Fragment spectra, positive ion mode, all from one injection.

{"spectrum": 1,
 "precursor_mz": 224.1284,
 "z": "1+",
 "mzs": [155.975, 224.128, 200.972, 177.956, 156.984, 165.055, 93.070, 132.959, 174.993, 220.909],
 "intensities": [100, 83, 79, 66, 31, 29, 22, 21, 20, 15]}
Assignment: Best ion formula, uncertain: C12H18NO3+. The call may need more than this one scan. Some main peaks are unassigned, so the spectrum may be mixed. Eluted at 11.7 min.

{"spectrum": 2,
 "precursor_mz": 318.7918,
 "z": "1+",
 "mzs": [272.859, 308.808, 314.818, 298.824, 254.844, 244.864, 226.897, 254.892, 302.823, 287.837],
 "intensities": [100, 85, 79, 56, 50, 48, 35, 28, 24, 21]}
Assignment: Reads as inorganic or metal-containing ion. Eluted at 11.3 min.

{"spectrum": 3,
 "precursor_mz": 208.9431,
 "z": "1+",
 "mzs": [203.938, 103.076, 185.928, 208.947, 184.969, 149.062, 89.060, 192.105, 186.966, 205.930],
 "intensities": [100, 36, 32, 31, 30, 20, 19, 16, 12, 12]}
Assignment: Reads as inorganic or metal-containing ion. Eluted at 11.9 min.

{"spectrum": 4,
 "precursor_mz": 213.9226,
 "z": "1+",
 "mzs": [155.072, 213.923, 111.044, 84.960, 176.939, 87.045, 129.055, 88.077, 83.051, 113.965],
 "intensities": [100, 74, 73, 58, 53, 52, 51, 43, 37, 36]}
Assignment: Likely iron adduct ion: FeC5H3N2O2Cl+. Eluted at 11.6 min.

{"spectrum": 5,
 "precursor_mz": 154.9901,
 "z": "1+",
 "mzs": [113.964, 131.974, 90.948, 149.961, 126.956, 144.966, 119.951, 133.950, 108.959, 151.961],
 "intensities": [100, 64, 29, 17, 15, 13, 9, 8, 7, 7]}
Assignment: Reads as inorganic or metal-containing ion. Eluted at 11.9 min.

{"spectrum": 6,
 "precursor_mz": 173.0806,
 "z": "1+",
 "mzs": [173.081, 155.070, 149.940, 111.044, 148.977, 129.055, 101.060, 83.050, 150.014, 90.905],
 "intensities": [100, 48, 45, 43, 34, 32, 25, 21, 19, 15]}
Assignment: The ion is C8H13O4+. Possibly formed in the source. Eluted at 11.5 min.

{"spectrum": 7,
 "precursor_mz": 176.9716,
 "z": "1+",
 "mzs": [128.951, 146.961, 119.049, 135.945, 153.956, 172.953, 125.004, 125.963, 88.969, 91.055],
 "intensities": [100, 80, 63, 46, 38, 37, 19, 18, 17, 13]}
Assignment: Reads as inorganic or metal-containing ion. Eluted at 11.7 min.

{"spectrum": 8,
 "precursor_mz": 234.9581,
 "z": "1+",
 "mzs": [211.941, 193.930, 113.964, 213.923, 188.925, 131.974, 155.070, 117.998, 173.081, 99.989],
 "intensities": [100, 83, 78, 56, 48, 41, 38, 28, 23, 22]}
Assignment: Reads as inorganic or metal-containing ion. Eluted at 11.3 min.

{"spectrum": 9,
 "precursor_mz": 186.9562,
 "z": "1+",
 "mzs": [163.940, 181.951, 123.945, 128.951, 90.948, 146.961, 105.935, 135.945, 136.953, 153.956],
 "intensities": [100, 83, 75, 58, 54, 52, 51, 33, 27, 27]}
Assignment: Reads as inorganic or metal-containing ion. Eluted at 11.7 min.

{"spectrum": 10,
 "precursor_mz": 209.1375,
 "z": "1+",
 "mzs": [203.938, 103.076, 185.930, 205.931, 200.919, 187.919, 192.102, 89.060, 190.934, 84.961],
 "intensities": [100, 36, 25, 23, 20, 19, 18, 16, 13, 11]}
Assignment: The ion is C9H21O5+. Some main peaks are unassigned, so the spectrum may be mixed. Eluted at 11.8 min.

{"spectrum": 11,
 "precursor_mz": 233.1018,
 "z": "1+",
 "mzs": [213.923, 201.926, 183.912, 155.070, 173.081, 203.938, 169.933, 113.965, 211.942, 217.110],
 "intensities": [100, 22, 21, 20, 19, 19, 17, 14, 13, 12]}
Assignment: Best ion formula, uncertain: C10H17O6+. The call may need more than this one scan. Some main peaks are unassigned, so the spectrum may be mixed. Eluted at 11.6 min.

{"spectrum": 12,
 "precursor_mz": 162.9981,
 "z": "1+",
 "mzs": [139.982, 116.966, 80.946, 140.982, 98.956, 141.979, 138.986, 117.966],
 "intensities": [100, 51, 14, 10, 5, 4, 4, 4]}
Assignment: Reads as inorganic or metal-containing ion. Eluted at 11.8 min.

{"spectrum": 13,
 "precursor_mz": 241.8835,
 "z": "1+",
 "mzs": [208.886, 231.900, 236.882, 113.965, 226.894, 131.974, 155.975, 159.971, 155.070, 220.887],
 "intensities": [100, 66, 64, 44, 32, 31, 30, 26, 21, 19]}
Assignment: Reads as inorganic or metal-containing ion. Eluted at 11.3 min.

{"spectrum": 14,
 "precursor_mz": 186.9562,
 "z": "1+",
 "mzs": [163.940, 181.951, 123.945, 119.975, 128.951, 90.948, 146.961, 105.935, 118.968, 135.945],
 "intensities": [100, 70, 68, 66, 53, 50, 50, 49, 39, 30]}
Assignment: Reads as inorganic or metal-containing ion. Eluted at 11.3 min.

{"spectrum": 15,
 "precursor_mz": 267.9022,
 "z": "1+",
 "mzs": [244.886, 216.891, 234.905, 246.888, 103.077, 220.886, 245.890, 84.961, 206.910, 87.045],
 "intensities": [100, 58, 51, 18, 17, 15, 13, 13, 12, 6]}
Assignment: Reads as inorganic or metal-containing ion. Eluted at 11.4 min.

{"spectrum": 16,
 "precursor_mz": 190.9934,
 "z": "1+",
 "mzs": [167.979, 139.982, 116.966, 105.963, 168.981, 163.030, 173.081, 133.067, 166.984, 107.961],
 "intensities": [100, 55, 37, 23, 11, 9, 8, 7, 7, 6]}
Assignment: Reads as inorganic or metal-containing ion. Eluted at 11.9 min.

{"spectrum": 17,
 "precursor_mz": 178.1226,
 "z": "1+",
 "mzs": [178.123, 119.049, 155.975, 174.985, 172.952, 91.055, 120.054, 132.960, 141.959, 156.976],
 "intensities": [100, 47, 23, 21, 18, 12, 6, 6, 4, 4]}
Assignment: Best ion formula, uncertain: C11H16NO+. Eluted at 11.8 min.

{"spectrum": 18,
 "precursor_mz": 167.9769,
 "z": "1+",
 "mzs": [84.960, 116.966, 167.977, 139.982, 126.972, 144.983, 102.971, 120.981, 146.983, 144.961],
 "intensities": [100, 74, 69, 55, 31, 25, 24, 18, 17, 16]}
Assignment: Reads as inorganic or metal-containing ion. Eluted at 11.7 min.

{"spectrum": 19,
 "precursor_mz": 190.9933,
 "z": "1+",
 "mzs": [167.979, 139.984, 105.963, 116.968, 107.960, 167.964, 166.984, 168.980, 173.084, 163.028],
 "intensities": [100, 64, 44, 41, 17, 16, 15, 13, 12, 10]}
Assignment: Reads as inorganic or metal-containing ion. Eluted at 11.4 min.

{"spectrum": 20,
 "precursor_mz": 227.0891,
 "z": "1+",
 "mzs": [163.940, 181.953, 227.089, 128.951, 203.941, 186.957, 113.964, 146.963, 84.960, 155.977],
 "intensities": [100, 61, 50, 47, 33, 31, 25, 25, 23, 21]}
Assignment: Reads as inorganic or metal-containing ion. This scan alone may not settle the call. Eluted at 11.4 min.

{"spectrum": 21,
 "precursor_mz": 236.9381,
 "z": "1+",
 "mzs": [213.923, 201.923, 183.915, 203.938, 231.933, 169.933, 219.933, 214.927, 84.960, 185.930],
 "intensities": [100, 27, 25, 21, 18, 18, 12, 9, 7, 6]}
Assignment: Reads as inorganic or metal-containing ion. Eluted at 11.5 min.

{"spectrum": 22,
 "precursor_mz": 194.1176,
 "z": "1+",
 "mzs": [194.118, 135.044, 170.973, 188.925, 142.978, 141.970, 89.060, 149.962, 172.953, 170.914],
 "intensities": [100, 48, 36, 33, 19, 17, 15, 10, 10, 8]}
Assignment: The ion is C11H16NO2+. Eluted at 11.6 min.

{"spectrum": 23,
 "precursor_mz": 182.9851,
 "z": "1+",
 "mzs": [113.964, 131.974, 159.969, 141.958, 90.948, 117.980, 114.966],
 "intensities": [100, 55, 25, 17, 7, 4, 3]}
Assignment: Reads as inorganic or metal-containing ion. Eluted at 11.5 min.

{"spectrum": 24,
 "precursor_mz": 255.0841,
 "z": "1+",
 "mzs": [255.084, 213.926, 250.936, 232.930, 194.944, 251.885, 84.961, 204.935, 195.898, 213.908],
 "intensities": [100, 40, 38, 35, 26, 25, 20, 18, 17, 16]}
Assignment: Reads as inorganic or metal-containing ion. Eluted at 11.4 min.

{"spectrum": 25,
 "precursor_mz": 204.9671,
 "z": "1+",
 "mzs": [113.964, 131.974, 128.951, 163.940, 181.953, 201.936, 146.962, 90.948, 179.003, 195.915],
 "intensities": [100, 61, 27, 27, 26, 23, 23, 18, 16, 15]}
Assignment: Reads as inorganic or metal-containing ion. Eluted at 11.3 min.

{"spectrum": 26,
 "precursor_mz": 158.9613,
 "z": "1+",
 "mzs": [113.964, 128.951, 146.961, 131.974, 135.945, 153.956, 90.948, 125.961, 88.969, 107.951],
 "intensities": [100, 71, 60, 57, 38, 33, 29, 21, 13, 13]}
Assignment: Reads as inorganic or metal-containing ion. Eluted at 11.5 min.

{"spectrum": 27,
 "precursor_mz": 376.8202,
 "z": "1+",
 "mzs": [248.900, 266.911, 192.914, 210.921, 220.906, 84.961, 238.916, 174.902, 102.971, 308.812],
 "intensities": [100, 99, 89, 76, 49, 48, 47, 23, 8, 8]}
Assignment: Reads as inorganic or metal-containing ion. Eluted at 11.3 min.

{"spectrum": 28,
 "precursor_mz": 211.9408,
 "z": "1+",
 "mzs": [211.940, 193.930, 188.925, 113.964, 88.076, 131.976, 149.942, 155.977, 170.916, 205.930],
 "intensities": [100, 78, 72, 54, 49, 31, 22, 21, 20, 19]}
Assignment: Reads as inorganic or metal-containing ion. Eluted at 11.3 min.

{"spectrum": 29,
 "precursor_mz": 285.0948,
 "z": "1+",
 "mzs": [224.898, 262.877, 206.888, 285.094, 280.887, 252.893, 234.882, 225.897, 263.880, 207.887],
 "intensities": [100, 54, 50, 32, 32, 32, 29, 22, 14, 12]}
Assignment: The ion is C11H18NaO7+. Another ion of the same compound would help confirm this. Some main peaks are unassigned, so the spectrum may be mixed. Eluted at 11.3 min.

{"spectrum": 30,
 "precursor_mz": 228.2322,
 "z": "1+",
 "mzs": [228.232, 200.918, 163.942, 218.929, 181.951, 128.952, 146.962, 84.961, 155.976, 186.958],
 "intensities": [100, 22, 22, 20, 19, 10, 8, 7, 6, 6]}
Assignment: Reads as inorganic or metal-containing ion. This scan alone may not settle the call. Eluted at 11.9 min.

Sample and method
Organism or sample type: Homo sapiens
MS platform: Q Exactive
Preparation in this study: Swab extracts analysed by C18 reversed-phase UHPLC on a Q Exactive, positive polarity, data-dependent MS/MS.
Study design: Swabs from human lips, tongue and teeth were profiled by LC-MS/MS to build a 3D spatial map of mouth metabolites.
Method: C18 RP-UHPLC, Q Exactive, positive mode
Material: mouth swab
Title: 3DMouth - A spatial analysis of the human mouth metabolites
